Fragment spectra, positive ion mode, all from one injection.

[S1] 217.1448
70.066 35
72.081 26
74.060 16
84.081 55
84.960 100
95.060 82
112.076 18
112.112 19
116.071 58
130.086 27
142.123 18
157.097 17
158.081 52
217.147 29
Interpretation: By mass alone: 142.123 C8H16NO+, 112.112 C7H14N+, 95.060 C5H7N2+, 84.081 C5H10N+, 70.066 C4H8N+. Possible markers: 84.081 (lysine or pipecolate immonium), 70.066 (proline immonium). Retention 0.3 min.

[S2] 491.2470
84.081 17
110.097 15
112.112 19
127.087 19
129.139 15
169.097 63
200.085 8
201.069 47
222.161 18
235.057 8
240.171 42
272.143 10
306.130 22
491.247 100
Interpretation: By mass alone: 169.097 C8H13N2O2+, 129.139 C7H17N2+, 127.087 C6H11N2O+, 112.112 C7H14N+, 110.097 C7H12N+, 84.081 C5H10N+. Possible markers: 84.081 (lysine or pipecolate immonium). Retention 0.3 min.

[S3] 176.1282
55.055 15 C4H7+
58.066 15 C3H8N+
60.056 10
70.065 31 C4H8N+
76.076 16 C3H10NO+
83.049 8 C5H7O+
101.060 40 C5H9O2+
112.076 18 C6H10NO+
112.112 20 C7H14N+
116.071 11 C5H10NO2+
131.019 8
140.107 55 C8H14NO+
158.118 19 C8H16NO2+
176.128 100 C8H18NO3+ (precursor)
Interpretation: Tentatively 5-(2-hydroxypropylamino)pentanoic acid, CC(O)CNCCCCC(=O)O (C8H17NO3, [M+H]+). Retention 0.3 min.
Chance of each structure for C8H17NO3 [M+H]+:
5-(2-hydroxypropylamino)pentanoic acid, CC(O)CNCCCCC(=O)O 61%
5-(3-hydroxypropylamino)pentanoic acid, O=C(O)CCCCNCCCO 9%
something else 30%

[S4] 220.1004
56.050 20 C3H6N+
61.011 14 C2H5S+
72.081 8 C4H10N+
73.011 10 C3H5S+
74.060 8 C3H8NO+
84.960 6
86.097 8 C5H12N+
97.076 6
101.060 21 C5H9O2+
104.053 12 C4H10NS+
136.076 13 C8H10NO+
154.086 8 C8H12NO2+
202.090 17 C9H16NO2S+
220.100 100 C9H18NO3S+ (precursor)
Interpretation: Likely formula C9H17NO3S ([M+H]+, ion C9H18NO3S+). Retention 0.3 min.

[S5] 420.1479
80.059 1
84.081 10 C5H10N+
119.033 1
129.103 6
251.875 1
258.095 11 C9H17NNaO6+
290.171 1
420.148 100 C15H27NNaO11+ (precursor)
Interpretation: Likely formula C15H27NO11 ([M+Na]+, ion C15H27NNaO11+). Retention 0.3 min.

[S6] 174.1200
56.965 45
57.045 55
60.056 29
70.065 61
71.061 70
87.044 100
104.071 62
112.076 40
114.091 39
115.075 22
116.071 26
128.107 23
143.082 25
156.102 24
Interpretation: No annotation. Retention 0.3 min.

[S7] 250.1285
70.065 10 C4H8N+
72.081 11 C4H10N+
74.060 10 C3H8NO+
84.081 27 C5H10N+
84.960 10
97.028 8 C5H5O2+
98.975 9
102.091 8 C5H12NO+
186.113 36 C9H16NO3+
196.097 11 C10H14NO3+
214.107 21 C10H16NO4+
232.119 100 C10H18NO5+
232.928 35
250.129 20 C10H20NO6+ (precursor)
Interpretation: Likely formula C10H19NO6 ([M+H]+, ion C10H20NO6+). Retention 0.3 min.
Chance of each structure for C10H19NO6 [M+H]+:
N-butyl-2,3,4,5-tetrahydroxy-6-oxohexanamide, CCCCNC(=O)C(O)C(O)C(O)C(O)C=O 9%
Conagenin, CC(O)C(C)C(O)C(=O)NC(C)(CO)C(=O)O 8%
CC(C)C(NCC(=O)C(O)C(O)CO)C(=O)O 4%
something else 79%

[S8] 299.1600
70.066 36 C4H8N+
84.081 33 C5H10N+
123.092 14 C7H11N2+
136.062 33
177.025 15
199.108 13 C9H15N2O3+
211.144 36 C11H19N2O2+
239.139 82 C12H19N2O3+
241.019 12
255.134 53 C12H19N2O4+
258.094 28
259.031 100
277.040 33
299.159 87 C14H23N2O5+ (precursor)
Interpretation: Tentative composition C14H23N2O5+. This ion alone may not settle the call. Retention 0.4 min.

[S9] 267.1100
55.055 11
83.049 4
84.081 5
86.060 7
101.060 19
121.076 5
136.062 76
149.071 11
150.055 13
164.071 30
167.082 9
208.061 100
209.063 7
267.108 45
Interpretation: By mass alone: 167.082 C8H11N2O2+, 121.076 C7H9N2+, 101.060 C5H9O2+, 86.060 C4H8NO+, 84.081 C5H10N+, 55.055 C4H7+. Retention 0.4 min.

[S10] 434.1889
70.065 7 C4H8N+
72.081 18 C4H10N+
112.039 5 C5H6NO2+
112.112 5 C7H14N+
127.087 17 C6H11N2O+
151.087 5 C8H11N2O+
169.097 40 C8H13N2O2+
201.069 25
257.198 5 C12H25N4O2+
306.130 6 C12H24N3O2S2+
323.157 13 C12H27N4O2S2+
392.178 5 C15H30N5O3S2+
416.178 8 C17H30N5O3S2+
434.189 100 C17H32N5O4S2+ (precursor)
Interpretation: Likely formula C17H31N5O4S2 ([M+H]+, ion C17H32N5O4S2+). Likely class: Carboxylic acids and derivatives. Retention 0.4 min.

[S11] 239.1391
59.050 5 C3H7O+
84.081 6 C5H10N+
101.060 12 C5H9O2+
110.072 7
135.092 12 C8H11N2+
139.087 19 C7H11N2O+
140.035 9 C6H6NO3+
163.087 8 C9H11N2O+
174.992 9
179.154 18
181.096 6 C9H13N2O2+
193.001 6
224.091 10
239.138 100 C12H19N2O3+ (precursor)
Interpretation: Composition C12H19N2O3+; not identified further. This scan alone may not settle the call. Retention 0.4 min.

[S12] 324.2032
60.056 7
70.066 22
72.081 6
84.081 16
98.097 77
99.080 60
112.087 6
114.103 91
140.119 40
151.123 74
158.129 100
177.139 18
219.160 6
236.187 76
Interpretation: Formula candidates: C15H26N5O3+, score 0.43. By mass alone: 158.129 C7H16N3O+, 151.123 C9H15N2+, 114.103 C5H12N3+, 112.087 C5H10N3+, 98.097 C6H12N+, 84.081 C5H10N+, 72.081 C4H10N+, 70.066 C4H8N+. Possible markers: 84.081 (lysine or pipecolate immonium), 70.066 (proline immonium). Retention 0.4 min.

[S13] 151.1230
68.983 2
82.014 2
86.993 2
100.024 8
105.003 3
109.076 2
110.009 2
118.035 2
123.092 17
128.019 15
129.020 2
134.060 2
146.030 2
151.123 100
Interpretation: Composition C9H15N2+; not identified further. This scan alone may not settle the call. Retention 0.4 min.

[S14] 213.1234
70.066 36 C4H8N+
72.081 54 C4H10N+
84.081 7 C5H10N+
84.960 12
116.071 100 C5H10NO2+
158.928 4
174.991 8
176.938 5
182.093 5
193.002 9
198.149 5
Interpretation: [M+H]+ of C10H16N2O3; probably Pro-Pro, O=C(O)C1CCCN1C(=O)C1CCCN1 or a near isomer. Likely class: Carboxylic acids and derivatives. This scan alone may not settle the call. Retention 0.4 min.
Chance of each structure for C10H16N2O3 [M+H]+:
Pro-Pro, O=C(O)C1CCCN1C(=O)C1CCCN1 72%
something else 28%

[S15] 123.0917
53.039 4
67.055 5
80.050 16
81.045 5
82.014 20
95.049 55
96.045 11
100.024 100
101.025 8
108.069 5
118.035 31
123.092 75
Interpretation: Tentative composition C7H11N2+. This scan alone may not settle the call. Some main peaks are unassigned, so the spectrum may be mixed. Retention 0.4 min.

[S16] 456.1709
72.040 6
83.896 5
101.953 6
143.066 5
187.070 6 C5H9N5O3+•
279.178 11 C15H25N3S+•
390.213 25 C17H29N5NaO4+
456.170 100 C17H31N5NaO4S2+ (precursor)
Interpretation: Likely formula C17H31N5O4S2 ([M+Na]+, ion C17H31N5NaO4S2+). This ion alone may not settle the call. Retention 0.4 min.

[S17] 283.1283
74.060 27 C3H8NO+
109.076 6 C6H9N2+
115.039 6 C5H7O3+
121.076 3 C7H9N2+
123.092 24 C7H11N2+
136.076 6 C8H10NO+
150.115 9 C9H14N2+•
165.055 7 C9H9O3+
167.082 11 C8H11N2O2+
182.081 16 C9H12NO3+
237.124 7 C12H17N2O3+
239.139 27 C12H19N2O3+
265.117 11 C13H17N2O4+
283.129 100 C13H19N2O5+ (precursor)
Interpretation: [M+H]+ of C13H18N2O5; probably Thr-Tyr, CC(O)C(N)C(=O)NC(Cc1ccc(O)cc1)C(=O)O or a near isomer. Likely class: Carboxylic acids and derivatives. Retention 0.4 min.
Chance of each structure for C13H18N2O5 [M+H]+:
Thr-Tyr, CC(O)C(N)C(=O)NC(Cc1ccc(O)cc1)C(=O)O 74%
something else 26%

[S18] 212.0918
55.055 21 C4H7+
83.049 16 C5H7O+
84.081 6 C5H10N+
101.060 47 C5H9O2+
112.039 78 C5H6NO2+
122.084 9
123.092 5
136.076 6 C8H10NO+
152.071 36 C8H10NO2+
167.118 76
168.121 13
189.007 11
194.082 10 C10H12NO3+
212.091 100 C10H14NO4+ (precursor)
Interpretation: Likely formula C10H13NO4 ([M+H]+, ion C10H14NO4+). Retention 0.4 min.

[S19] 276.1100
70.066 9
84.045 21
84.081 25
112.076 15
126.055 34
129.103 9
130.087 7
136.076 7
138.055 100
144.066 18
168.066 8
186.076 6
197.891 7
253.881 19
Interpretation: Formula candidates: C12H14N5O3+, score 0.14. By mass alone: 144.066 C6H10NO3+, 136.076 C8H10NO+, 130.087 C6H12NO2+, 129.103 C6H13N2O+, 126.055 C6H8NO2+, 112.076 C6H10NO+, 84.081 C5H10N+, 84.045 C4H6NO+, 70.066 C4H8N+. Possible markers: 84.081 (lysine or pipecolate immonium), 84.045 (glutamate or glutamine fragment). Retention 0.4 min.

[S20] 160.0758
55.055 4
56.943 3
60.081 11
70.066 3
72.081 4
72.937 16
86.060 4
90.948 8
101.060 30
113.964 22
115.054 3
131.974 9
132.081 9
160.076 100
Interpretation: Tentative composition C10H10NO+. Retention 0.4 min.

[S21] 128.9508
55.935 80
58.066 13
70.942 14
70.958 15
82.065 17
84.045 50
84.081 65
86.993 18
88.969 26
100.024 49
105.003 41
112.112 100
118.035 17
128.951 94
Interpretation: No confident match or formula. Retention 0.5 min.

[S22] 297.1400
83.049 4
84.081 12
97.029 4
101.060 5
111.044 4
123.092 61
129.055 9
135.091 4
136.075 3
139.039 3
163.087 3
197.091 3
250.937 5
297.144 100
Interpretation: By mass alone: 135.091 C8H11N2+, 123.092 C7H11N2+, 97.029 C5H5O2+, 84.081 C5H10N+, 83.049 C5H7O+. Possible markers: 84.081 (lysine or pipecolate immonium). Retention 0.5 min.

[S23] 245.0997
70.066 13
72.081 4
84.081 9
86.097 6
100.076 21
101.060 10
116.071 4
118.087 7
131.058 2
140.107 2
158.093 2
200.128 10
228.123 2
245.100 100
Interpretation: By mass alone: 116.071 C5H10NO2+, 101.060 C5H9O2+, 100.076 C5H10NO+, 86.097 C5H12N+, 84.081 C5H10N+, 72.081 C4H10N+, 70.066 C4H8N+. Possible markers: 86.097 (leucine or isoleucine immonium), 84.081 (lysine or pipecolate immonium), 70.066 (proline immonium). Retention 0.5 min.

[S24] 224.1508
123.055 4 C6H7N2O+
123.092 5 C7H11N2+
165.103 100 C9H13N2O+
181.134 9
207.125 6
224.151 40 C10H18N5O+ (precursor)
Interpretation: Likely formula C10H17N5O ([M+H]+, ion C10H18N5O+). Retention 0.5 min.

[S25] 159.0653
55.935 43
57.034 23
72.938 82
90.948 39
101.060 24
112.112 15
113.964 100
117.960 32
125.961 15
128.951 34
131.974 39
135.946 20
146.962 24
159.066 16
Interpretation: By mass alone: 101.060 C5H9O2+, 57.034 C3H5O+. Retention 0.5 min.

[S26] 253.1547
55.055 14 C4H7+
83.050 4 C5H7O+
85.065 5 C5H9O+
101.060 22 C5H9O2+
109.076 10 C6H9N2+
123.092 19 C7H11N2+
136.076 6 C8H10NO+
153.102 32 C8H13N2O+
165.055 4 C9H9O3+
182.082 6 C9H12NO3+
207.078 5
209.129 11 C11H17N2O2+
236.093 10
253.155 100 C13H21N2O3+ (precursor)
Interpretation: Composition C13H21N2O3+; not identified further. This scan alone may not settle the call. Retention 0.5 min.

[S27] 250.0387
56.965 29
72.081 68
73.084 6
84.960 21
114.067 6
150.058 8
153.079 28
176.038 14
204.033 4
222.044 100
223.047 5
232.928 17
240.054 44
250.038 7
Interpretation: Mass differences fit CO to 222.044, C2H2O3 to 176.038. By mass alone: 72.081 C4H10N+. Retention 0.5 min.

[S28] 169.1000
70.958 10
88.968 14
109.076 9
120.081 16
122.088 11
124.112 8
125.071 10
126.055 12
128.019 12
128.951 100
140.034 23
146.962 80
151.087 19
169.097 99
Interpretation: Likely formula C8H12N2O2 ([M+H]+, ion C8H13N2O2+). Some main peaks are unassigned, so the spectrum may be mixed. Retention 0.5 min.

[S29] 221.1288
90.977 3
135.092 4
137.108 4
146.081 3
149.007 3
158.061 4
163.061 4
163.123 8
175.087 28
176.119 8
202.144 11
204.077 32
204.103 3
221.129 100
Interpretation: Tentative composition C12H17N2O2+. This scan alone may not settle the call. Retention 0.5 min.

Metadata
Sample origin: Rattus norvegicus
Instrument: Q Exactive
Preparation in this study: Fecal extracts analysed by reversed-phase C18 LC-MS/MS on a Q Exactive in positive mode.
Treatment: control diet
Material: feces
Setting: chronic disruption of rhythms
Study: ONR Primary - Rat - fecal
